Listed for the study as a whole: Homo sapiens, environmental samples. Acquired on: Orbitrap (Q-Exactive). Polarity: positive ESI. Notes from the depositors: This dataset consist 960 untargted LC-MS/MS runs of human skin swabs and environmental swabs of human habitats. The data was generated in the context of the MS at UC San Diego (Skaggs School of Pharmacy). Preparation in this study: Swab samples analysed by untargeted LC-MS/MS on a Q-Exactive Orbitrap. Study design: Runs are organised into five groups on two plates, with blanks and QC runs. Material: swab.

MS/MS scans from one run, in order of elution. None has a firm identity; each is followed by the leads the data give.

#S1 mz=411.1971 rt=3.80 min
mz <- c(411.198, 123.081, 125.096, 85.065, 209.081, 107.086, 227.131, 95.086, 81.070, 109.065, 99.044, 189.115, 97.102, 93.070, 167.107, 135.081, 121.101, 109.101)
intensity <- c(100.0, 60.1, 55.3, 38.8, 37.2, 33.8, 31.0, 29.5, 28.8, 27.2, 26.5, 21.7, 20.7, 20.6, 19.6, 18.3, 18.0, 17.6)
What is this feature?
Tentative formulas, best first: C16H31N2O10+ 0.63. Assuming C16H31N2O10+: peaks explained: 209.081 C11H13O4+, 167.107 C10H15O2+, 109.101 C8H13+, 109.065 C7H9O+, 107.086 C8H11+, 99.044 C5H7O2+, 97.102 C7H13+, 95.086 C7H11+, 93.070 C7H9+, 85.065 C5H9O+, 81.070 C6H9+.

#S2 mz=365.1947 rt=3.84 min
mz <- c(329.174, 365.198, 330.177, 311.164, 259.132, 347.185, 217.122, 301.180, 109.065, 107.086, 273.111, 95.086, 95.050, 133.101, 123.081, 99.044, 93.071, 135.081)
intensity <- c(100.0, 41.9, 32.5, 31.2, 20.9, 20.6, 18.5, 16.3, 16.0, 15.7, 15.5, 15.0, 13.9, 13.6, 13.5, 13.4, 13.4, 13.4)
ion <- c("C20H25O4+ (2 H2O lost)", "C20H29O6+ precursor", NA, "C20H23O3+ (3 H2O lost)", "C16H19O3+", "C20H27O5+ (H2O lost)", "C14H17O2+", "C19H25O3+ (CH2O2 + H2O lost)", "C7H9O+", "C8H11+", NA, "C7H11+", "C6H7O+", NA, NA, "C5H7O2+", NA, NA)
Best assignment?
Tentative composition C20H29O6+. This scan alone may not settle the call.

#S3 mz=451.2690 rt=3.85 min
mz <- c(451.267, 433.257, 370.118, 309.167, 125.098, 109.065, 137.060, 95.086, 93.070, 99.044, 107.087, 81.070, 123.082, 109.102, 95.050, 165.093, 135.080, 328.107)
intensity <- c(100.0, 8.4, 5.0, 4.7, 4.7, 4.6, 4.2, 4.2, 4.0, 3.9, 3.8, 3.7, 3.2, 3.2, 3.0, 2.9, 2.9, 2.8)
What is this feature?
Low-mass fragments fit 109.102 C8H13+, 109.065 C7H9O+, 99.044 C5H7O2+, 95.086 C7H11+, 95.050 C6H7O+, 93.070 C7H9+, 81.070 C6H9+.

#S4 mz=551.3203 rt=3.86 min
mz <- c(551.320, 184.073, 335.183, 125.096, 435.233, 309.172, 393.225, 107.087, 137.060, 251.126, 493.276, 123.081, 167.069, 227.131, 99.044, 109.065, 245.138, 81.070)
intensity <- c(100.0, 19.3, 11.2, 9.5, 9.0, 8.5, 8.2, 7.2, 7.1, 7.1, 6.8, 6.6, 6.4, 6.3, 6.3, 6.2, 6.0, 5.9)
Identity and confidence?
Low-mass fragments fit 109.065 C7H9O+, 99.044 C5H7O2+, 81.070 C6H9+.

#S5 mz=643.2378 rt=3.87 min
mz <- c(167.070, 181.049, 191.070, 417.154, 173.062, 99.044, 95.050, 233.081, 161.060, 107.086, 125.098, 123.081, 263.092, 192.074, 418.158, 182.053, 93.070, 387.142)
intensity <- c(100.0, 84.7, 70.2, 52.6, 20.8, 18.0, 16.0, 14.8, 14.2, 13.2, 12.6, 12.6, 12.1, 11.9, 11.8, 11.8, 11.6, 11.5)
ion <- c("C9H11O3+", "C9H9O4+", "C11H11O3+", "C22H25O8+", NA, "C5H7O2+", "C6H7O+", "C13H13O4+", "C10H9O2+", "C8H11+", NA, NA, "C14H15O5+", NA, NA, NA, "C7H9+", NA)
What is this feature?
Ion C33H39O13+, likely [M+H]+ of C33H38O13; structure open. Class: Furanoid lignans.

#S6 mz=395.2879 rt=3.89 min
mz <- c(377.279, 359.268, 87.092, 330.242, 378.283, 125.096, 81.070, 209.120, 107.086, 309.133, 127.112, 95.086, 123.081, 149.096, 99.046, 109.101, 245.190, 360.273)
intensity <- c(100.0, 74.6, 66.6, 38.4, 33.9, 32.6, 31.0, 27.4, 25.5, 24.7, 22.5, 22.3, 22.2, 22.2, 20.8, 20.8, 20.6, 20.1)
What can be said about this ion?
Low-mass fragments fit 149.096 C10H13O+, 127.112 C8H15O+, 109.101 C8H13+, 107.086 C8H11+, 95.086 C7H11+, 87.092 C4H11N2+, 81.070 C6H9+. Tentative formulas, best first: C20H40N2NaO4+ 0.11.

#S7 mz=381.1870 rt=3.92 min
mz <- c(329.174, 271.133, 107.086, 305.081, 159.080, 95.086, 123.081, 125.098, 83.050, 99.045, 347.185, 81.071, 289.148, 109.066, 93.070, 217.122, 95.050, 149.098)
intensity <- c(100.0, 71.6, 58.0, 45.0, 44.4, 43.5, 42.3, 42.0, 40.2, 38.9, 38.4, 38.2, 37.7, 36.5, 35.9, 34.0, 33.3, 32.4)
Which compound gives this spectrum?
Low-mass fragments fit 107.086 C8H11+, 99.045 C5H7O2+, 95.086 C7H11+, 95.050 C6H7O+, 93.070 C7H9+, 83.050 C5H7O+, 81.071 C6H9+.

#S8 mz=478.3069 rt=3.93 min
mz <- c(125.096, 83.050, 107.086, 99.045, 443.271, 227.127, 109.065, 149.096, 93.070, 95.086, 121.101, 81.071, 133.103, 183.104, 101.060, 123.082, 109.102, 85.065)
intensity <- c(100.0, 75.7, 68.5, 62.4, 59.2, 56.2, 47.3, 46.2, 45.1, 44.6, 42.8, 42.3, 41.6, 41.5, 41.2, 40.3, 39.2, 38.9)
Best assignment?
Precursor loses H2O + NH3 to 443.271. Low-mass fragments fit 149.096 C10H13O+, 109.102 C8H13+, 109.065 C7H9O+, 107.086 C8H11+, 101.060 C5H9O2+, 99.045 C5H7O2+, 95.086 C7H11+, 93.070 C7H9+, 85.065 C5H9O+, 83.050 C5H7O+, 81.071 C6H9+. Tentative formulas, best first: C29H40N3O3+ 0.41.

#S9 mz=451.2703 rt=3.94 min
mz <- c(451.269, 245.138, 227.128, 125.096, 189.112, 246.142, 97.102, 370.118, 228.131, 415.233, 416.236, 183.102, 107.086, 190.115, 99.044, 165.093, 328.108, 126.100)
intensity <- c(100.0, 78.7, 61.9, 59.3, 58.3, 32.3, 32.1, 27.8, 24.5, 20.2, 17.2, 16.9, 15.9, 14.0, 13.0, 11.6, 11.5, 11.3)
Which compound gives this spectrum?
Low-mass fragments fit 107.086 C8H11+, 99.044 C5H7O2+, 97.102 C7H13+.

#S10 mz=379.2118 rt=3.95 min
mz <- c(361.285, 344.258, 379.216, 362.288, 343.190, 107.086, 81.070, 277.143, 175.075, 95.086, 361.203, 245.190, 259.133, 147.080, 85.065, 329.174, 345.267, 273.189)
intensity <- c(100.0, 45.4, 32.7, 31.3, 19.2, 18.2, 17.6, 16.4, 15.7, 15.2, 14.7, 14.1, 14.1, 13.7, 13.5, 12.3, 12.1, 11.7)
ion <- c(NA, NA, "C21H31O6+ precursor", NA, "C21H27O4+ (2 H2O lost)", "C8H11+", "C6H9+", "C16H21O4+", "C11H11O2+", "C7H11+", NA, "C17H25O+", "C16H19O3+", "C10H11O+", "C5H9O+", "C20H25O4+ (CH6O2 lost)", NA, NA)
Identity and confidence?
Tentative composition C21H31O6+.
Ranked candidates for C21H30O6 [M+H]+: CCCCCCCCCC(=CC1=C(C)C(=O)C(OC)=C(OC)C1=O)C(=O)O, p=0.21; Bicycloalternarene E, CC(=CCCC1(C)OC2=C(CC1O)C(=O)C(O)CC2)CCC=C(C)C(=O)O, p=0.04; none of these, p=0.75

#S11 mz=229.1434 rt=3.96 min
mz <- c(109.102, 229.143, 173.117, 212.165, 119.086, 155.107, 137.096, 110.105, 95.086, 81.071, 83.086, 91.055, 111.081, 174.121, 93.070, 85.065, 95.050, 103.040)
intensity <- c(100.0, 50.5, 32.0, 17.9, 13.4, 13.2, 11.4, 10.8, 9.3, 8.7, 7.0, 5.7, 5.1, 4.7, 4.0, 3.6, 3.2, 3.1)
ion <- c("C8H13+", "C12H21O4+ precursor", "C9H17O3+ (C3H4O lost)", NA, "C9H11+", "C9H15O2+ (C3H6O2 lost)", "C9H13O+ (C3H8O3 lost)", NA, "C7H11+", "C6H9+", "C6H11+", "C7H7+", "C7H11O+", NA, "C7H9+", NA, NA, NA)
What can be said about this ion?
Ion C12H21O4+, likely [M+H]+ of C12H20O4; structure open.

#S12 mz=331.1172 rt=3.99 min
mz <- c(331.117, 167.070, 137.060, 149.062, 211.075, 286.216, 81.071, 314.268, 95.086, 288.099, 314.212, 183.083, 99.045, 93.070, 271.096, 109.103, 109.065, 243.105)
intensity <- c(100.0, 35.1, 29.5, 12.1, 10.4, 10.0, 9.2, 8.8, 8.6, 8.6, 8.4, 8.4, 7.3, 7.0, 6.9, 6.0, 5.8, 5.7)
ion <- c("C18H19O6+ precursor", "C9H11O3+", "C8H9O2+", NA, "C14H11O2+", NA, "C6H9+", NA, "C7H11+", "C16H16O5+•", NA, NA, "C5H7O2+", "C7H9+", "C16H15O4+ (C2H4O2 lost)", NA, "C7H9O+", NA)
Which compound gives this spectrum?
Ion C18H19O6+, likely [M+H]+ of C18H18O6; structure open.

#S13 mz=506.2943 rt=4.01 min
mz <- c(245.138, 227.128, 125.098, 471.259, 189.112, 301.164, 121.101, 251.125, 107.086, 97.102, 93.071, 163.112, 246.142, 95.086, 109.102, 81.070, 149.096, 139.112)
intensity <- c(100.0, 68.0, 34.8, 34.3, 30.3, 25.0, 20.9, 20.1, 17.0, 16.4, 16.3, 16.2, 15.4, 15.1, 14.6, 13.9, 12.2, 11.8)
ion <- c("C12H21O5+", "C12H19O4+", NA, "C24H39O9+ (H2O + NH3 lost)", "C9H17O4+", "C15H25O6+", NA, NA, "C8H11+", "C7H13+", NA, "C11H15O+", NA, "C7H11+", "C8H13+", "C6H9+", "C10H13O+", "C9H15O+")
Annotation?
Tentative composition C24H44NO10+.

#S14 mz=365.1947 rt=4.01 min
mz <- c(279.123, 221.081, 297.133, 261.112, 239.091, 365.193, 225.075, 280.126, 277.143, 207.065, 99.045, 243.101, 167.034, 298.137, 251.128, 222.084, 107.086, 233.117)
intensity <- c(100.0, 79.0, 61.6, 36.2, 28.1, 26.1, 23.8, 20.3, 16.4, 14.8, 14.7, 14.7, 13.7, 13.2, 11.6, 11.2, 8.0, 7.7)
ion <- c("C15H19O5+ (C5H10O lost)", "C12H13O4+", "C15H21O6+ (C5H8 lost)", "C15H17O4+", "C12H15O5+", "C20H29O6+ precursor", "C11H13O5+", NA, "C16H21O4+ (C4H8O2 lost)", "C11H11O4+", "C5H7O2+", NA, "C8H7O4+", NA, "C14H19O4+", NA, "C8H11+", "C14H17O3+")
Best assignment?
Ion C20H29O6+, likely [M+H]+ of C20H28O6; structure open.

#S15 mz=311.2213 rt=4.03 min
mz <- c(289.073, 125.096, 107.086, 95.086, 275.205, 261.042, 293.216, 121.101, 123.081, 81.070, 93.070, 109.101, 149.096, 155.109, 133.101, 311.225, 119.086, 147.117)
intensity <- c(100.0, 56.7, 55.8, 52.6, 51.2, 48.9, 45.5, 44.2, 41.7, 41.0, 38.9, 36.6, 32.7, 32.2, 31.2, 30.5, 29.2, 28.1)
ion <- c(NA, NA, "C8H11+", "C7H11+", NA, NA, NA, NA, NA, "C6H9+", "C7H9+", "C8H13+", "C10H13O+", NA, NA, "C18H31O4+ precursor", "C9H11+", "C11H15+")
Identity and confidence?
Composition C18H31O4+; not identified further.
Ranked candidates for C18H30O4 [M+H]+: Sterebin A, CC(=O)C=CC1C(C)(O)C(O)C(O)C2C(C)(C)CCCC21C, p=0.08; none of these, p=0.92

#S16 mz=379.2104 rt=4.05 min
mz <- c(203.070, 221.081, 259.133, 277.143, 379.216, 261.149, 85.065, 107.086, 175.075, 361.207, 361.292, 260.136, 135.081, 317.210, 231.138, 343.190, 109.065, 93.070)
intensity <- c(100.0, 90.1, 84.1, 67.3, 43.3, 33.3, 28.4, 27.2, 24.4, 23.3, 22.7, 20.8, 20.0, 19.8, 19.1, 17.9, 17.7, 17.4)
ion <- c("C12H11O3+", "C12H13O4+", "C16H19O3+", "C16H21O4+", "C21H31O6+ precursor", "C16H21O3+", "C5H9O+", "C8H11+", "C11H11O2+", NA, NA, NA, NA, "C20H29O3+ (CH2O3 lost)", "C15H19O2+", "C21H27O4+ (2 H2O lost)", "C7H9O+", "C7H9+")
Which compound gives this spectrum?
Tentative composition C21H31O6+. Another ion of the same compound would help confirm this.

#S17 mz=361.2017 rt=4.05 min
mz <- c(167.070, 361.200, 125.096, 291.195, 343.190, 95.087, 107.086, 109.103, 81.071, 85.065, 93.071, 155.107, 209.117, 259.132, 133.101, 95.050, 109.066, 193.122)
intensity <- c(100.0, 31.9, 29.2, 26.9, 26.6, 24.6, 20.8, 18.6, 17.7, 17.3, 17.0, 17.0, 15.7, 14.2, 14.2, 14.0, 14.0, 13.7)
ion <- c("C9H11O3+", "C21H29O5+ precursor", NA, "C18H27O3+ (C3H2O2 lost)", "C21H27O4+ (H2O lost)", NA, "C8H11+", NA, "C6H9+", "C5H9O+", NA, "C9H15O2+", "C12H17O3+", "C16H19O3+", NA, "C6H7O+", NA, "C12H17O2+")
What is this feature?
Ion C21H29O5+, likely [M+H]+ of C21H28O5; structure open.

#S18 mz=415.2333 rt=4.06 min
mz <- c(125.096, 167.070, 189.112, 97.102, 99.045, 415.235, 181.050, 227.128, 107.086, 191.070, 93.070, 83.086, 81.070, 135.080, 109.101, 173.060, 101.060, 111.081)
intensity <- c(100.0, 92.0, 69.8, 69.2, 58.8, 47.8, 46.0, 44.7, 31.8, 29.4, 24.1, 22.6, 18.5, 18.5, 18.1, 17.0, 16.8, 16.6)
ion <- c(NA, "C9H11O3+", "C9H17O4+", "C7H13+", "C5H7O2+", "C21H35O8+ precursor", "C9H9O4+", "C12H19O4+", "C8H11+", "C11H11O3+", "C7H9+", "C6H11+", "C6H9+", NA, "C8H13+", "C11H9O2+", "C5H9O2+", "C7H11O+")
Identity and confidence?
Tentative composition C21H35O8+.

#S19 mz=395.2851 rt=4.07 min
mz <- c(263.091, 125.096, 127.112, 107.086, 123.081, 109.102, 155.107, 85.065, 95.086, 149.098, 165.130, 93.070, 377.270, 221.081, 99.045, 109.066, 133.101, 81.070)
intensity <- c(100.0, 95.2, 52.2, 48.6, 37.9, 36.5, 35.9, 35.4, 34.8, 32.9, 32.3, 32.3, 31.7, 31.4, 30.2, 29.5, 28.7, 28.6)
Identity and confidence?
Low-mass fragments fit 155.107 C9H15O2+, 127.112 C8H15O+, 109.102 C8H13+, 107.086 C8H11+, 99.045 C5H7O2+, 95.086 C7H11+, 93.070 C7H9+, 85.065 C5H9O+, 81.070 C6H9+.

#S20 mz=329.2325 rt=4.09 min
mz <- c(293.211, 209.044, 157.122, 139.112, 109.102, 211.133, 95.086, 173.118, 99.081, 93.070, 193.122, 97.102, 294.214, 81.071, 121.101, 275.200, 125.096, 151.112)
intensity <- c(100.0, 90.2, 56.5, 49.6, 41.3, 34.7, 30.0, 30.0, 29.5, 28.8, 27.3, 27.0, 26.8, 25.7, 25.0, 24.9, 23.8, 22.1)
ion <- c("C18H29O3+ (2 H2O lost)", NA, "C9H17O2+", "C9H15O+", "C8H13+", "C12H19O3+", "C7H11+", "C9H17O3+", "C6H11O+", "C7H9+", NA, "C7H13+", NA, "C6H9+", NA, "C18H27O2+ (3 H2O lost)", NA, "C10H15O+")
Identity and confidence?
Ion C18H33O5+, likely [M+H]+ of C18H32O5; structure open.

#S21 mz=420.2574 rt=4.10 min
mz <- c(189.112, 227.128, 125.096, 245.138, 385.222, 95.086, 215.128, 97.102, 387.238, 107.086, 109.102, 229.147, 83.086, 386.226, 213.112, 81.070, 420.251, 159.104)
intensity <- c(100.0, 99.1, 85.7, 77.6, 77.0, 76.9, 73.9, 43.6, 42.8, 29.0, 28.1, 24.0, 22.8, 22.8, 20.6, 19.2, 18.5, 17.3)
ion <- c("C9H17O4+", "C12H19O4+", NA, "C12H21O5+", "C20H33O7+ (H2O + NH3 lost)", "C7H11+", "C11H19O4+", "C7H13+", NA, "C8H11+", "C8H13+", "C15H19NO+•", "C6H11+", NA, "C11H17O4+", "C6H9+", NA, "C11H13N+•")
Which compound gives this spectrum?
Tentative composition C20H38NO8+.

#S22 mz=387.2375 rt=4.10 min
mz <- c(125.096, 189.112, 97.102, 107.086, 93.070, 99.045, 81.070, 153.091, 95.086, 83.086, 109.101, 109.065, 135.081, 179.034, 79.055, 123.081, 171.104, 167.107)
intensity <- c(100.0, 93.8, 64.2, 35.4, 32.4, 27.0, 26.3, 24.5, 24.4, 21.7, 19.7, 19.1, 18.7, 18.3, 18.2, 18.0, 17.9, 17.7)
ion <- c(NA, "C9H17O4+", "C7H13+", "C8H11+", "C7H9+", "C5H7O2+", "C6H9+", "C9H13O2+", "C7H11+", "C6H11+", "C8H13+", "C7H9O+", NA, "C9H7O4+", "C6H7+", NA, NA, "C10H15O2+")
What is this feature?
Tentative composition C20H35O7+.

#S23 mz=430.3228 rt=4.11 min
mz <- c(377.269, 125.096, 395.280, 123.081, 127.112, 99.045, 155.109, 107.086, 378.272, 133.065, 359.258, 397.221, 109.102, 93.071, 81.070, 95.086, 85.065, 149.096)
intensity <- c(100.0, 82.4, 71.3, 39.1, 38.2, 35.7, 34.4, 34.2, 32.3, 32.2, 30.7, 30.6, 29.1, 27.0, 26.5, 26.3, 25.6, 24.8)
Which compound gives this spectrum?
Low-mass fragments fit 149.096 C10H13O+, 127.112 C8H15O+, 109.102 C8H13+, 107.086 C8H11+, 99.045 C5H7O2+, 95.086 C7H11+, 85.065 C5H9O+, 81.070 C6H9+.

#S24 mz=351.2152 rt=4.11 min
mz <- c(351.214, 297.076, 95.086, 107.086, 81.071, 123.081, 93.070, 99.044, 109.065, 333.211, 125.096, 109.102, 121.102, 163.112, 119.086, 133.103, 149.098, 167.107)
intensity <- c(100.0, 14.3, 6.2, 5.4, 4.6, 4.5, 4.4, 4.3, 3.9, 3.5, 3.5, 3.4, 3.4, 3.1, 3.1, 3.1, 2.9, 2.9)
ion <- c("C18H32NaO5+ precursor", NA, "C7H11+", "C8H11+", "C6H9+", NA, "C7H9+", "C5H7O2+", "C7H9O+", NA, NA, "C8H13+", NA, "C11H15O+", "C9H11+", NA, NA, "C10H15O2+")
What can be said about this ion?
Ion C18H32NaO5+, likely [M+Na]+ of C18H32O5; structure open. Another ion of the same compound would help confirm this.

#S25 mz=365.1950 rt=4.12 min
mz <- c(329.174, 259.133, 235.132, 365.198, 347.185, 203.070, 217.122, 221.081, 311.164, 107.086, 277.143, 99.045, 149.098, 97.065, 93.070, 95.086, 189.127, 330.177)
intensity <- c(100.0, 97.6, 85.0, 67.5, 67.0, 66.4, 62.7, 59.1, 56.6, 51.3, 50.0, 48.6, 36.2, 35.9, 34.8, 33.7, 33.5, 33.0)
ion <- c("C20H25O4+ (2 H2O lost)", "C16H19O3+", "C14H19O3+", "C20H29O6+ precursor", "C20H27O5+ (H2O lost)", "C12H11O3+", "C14H17O2+", "C12H13O4+", "C20H23O3+ (3 H2O lost)", "C8H11+", "C16H21O4+ (C4H8O2 lost)", "C5H7O2+", NA, "C6H9O+", "C7H9+", "C7H11+", "C13H17O+", NA)
Annotation?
Ion C20H29O6+, likely [M+H]+ of C20H28O6; structure open.
